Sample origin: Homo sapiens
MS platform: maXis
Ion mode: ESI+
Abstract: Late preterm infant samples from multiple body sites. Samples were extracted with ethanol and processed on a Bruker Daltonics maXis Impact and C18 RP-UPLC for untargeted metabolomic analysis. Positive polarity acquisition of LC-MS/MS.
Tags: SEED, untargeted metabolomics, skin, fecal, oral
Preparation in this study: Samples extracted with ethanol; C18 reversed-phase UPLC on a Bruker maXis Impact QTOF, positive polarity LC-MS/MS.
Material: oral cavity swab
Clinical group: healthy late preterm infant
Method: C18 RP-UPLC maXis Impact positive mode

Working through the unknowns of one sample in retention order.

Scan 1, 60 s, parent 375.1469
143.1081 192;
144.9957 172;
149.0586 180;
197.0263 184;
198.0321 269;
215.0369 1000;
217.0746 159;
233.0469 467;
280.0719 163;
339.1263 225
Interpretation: Mass differences fit 2 H2O to 339.1263. Candidate ion formulas, none certain: C19H24N2O4P+ (score 0.20, explains 100%).

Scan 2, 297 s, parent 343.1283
105.0351 659 [C7H5O+];
123.0813 135 [C8H11O+];
141.0591 123;
154.0697 131;
156.0832 1000;
157.0887 271;
163.0780 501 [C7H15O2S+];
204.0468 106 [C11H10NOS+];
277.1506 114 [C13H22N2NaO3+ (loss of H2O2S)];
343.1276 300 [precursor]
Interpretation: Best ion formula, uncertain: C13H24N2NaO5S+. The call may need more than this one scan. Confidence 0.50.

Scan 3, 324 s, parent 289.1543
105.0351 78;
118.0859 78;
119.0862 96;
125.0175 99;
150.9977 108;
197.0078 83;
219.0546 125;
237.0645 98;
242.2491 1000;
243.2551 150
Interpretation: Low-mass fragments fit 118.0859 C5H12NO2+.

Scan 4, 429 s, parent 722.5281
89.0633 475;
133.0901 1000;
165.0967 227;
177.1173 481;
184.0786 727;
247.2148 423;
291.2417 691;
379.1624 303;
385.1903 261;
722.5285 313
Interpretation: Unknown.

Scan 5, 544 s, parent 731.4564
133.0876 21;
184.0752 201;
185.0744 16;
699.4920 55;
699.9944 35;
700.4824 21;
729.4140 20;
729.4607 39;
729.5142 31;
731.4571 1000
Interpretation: No confident match or formula.

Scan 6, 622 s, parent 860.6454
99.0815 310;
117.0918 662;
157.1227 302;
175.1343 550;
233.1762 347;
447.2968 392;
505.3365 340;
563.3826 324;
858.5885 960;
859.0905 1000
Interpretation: Not annotated.
